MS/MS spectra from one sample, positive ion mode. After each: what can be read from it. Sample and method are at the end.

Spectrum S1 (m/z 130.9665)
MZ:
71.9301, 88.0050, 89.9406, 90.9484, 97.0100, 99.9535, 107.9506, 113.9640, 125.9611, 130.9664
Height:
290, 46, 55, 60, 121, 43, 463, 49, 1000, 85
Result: Reads as inorganic or metal-containing ion. RT = 15.5 min

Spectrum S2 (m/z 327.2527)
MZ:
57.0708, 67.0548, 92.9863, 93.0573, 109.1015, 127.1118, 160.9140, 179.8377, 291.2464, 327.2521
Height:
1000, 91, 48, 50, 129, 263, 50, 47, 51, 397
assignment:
C4H9+, C5H7+, -, -, C8H13+, C8H15O+, -, -, -, C19H35O4+ (precursor)
Result: Ion formula probably C19H35O4+. RT = 15.5 min

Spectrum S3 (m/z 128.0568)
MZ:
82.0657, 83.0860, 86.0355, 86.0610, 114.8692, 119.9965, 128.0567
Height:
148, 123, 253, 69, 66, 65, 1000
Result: The ion is C3H6N5O+. This scan alone may not settle the call. RT = 15.5 min

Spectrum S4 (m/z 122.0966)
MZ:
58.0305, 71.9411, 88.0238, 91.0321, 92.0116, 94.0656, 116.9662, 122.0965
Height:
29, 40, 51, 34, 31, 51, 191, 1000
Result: Ion formula probably C8H12N+. This scan alone may not settle the call. RT = 15.5 min

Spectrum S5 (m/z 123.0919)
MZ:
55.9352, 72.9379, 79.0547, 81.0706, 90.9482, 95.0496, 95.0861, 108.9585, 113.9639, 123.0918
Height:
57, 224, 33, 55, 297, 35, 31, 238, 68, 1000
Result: Ion formula probably C7H11N2+. This spectrum alone may not be enough to confirm it. RT = 15.5 min

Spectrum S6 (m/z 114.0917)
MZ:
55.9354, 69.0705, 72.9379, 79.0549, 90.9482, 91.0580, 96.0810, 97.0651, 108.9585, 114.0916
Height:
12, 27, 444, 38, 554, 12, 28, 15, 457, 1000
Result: Ion formula probably C6H12NO+. Some main peaks are unassigned, so the spectrum may be mixed. RT = 15.5 min

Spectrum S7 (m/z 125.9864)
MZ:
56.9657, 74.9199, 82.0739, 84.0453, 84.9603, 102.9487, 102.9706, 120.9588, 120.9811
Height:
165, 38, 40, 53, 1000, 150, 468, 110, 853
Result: Reads as inorganic or metal-containing ion. RT = 15.5 min

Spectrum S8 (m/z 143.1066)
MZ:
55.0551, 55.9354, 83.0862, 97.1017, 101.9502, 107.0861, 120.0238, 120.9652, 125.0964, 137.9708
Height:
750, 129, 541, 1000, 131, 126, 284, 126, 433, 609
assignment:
C4H7+ loss of C4H8O2, -, C6H11+ loss of C2H4O2, C7H13+ loss of CH2O2, -, C8H11+ loss of 2 H2O, -, -, C8H13O+ loss of H2O, -
Result: Tentatively gamma-Octanolactone, CCCCC1CCC(=O)O1 (C8H14O2, [M+H]+). RT = 15.6 min.
Chance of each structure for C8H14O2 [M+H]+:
gamma-Octanolactone, CCCCC1CCC(=O)O1: 51%
CCCC1CCCC(=O)O1: 17%
not listed: 32%

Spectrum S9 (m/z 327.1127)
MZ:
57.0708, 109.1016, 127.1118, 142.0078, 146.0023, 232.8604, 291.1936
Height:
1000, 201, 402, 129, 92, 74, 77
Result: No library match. Formula: undetermined. Small ions: 127.1118 C8H15O+, 109.1016 C8H13+. RT = 15.6 min

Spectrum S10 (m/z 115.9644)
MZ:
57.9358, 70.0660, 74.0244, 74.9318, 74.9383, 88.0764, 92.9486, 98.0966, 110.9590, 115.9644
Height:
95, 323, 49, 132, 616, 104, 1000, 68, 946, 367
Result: Reads as inorganic or metal-containing ion. RT = 15.7 min

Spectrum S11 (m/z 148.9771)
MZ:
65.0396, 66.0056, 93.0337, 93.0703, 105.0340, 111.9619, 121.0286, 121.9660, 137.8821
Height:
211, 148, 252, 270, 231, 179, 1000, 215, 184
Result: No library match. Formula: undetermined. Precursor loses HCN to 121.9660. RT = 15.7 min

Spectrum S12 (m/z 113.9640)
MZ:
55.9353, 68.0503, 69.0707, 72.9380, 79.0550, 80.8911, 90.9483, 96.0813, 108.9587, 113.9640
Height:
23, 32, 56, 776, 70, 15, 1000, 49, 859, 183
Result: Likely iron adduct ion: FeC2H4NO+. RT = 15.7 min

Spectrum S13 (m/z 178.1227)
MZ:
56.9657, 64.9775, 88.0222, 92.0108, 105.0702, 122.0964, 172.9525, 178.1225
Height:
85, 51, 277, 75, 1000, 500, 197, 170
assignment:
-, -, -, -, C8H9+ loss of C3H7NO, C8H12N+ loss of C3H4O, -, C11H16NO+ (precursor)
Result: Tentatively N-Phenethylpropionamide, CCC(=O)NCCc1ccccc1 (C11H15NO, [M+H]+). RT = 15.7 min.
Chance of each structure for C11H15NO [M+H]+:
N-Phenethylpropionamide, CCC(=O)NCCc1ccccc1: 55%
not listed: 45%

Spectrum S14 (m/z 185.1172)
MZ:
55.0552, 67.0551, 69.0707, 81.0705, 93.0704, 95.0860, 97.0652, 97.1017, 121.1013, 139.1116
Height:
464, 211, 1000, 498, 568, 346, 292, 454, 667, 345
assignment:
C4H7+ loss of C6H10O3, C5H7+ loss of C5H10O3, C5H9+ loss of C5H8O3, C6H9+ loss of C4H8O3, C7H9+ loss of C3H8O3, C7H11+ loss of C3H6O3, C6H9O+ loss of C4H8O2, C7H13+ loss of C3H4O3, C9H13+ loss of CH2O2 + H2O, C9H15O+ loss of CH2O2
Result: Ion C10H17O3+, likely [M+H]+ of C10H16O3; structure open. RT = 15.8 min.
Chance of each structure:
Sebacic acid, O=C(O)CCCCCCCCC(=O)O as [M+H-H2O]+: 18%
oxacycloundecane-2,11-dione, O=C1CCCCCCCCC(=O)O1 as [M+H]+: 3%
not listed: 79%

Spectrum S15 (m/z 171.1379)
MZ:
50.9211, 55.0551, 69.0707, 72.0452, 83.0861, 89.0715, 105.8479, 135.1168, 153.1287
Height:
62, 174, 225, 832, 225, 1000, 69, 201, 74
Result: Ion C10H19O2+, likely [M+H]+ of C10H18O2; structure open. RT = 15.8 min

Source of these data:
MS platform: Q Exactive
Study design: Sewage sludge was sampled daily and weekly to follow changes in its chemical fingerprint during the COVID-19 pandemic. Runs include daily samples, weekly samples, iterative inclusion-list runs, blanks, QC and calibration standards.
Method: iterative inclusion list acquisition
Material: sewage sludge
Dataset: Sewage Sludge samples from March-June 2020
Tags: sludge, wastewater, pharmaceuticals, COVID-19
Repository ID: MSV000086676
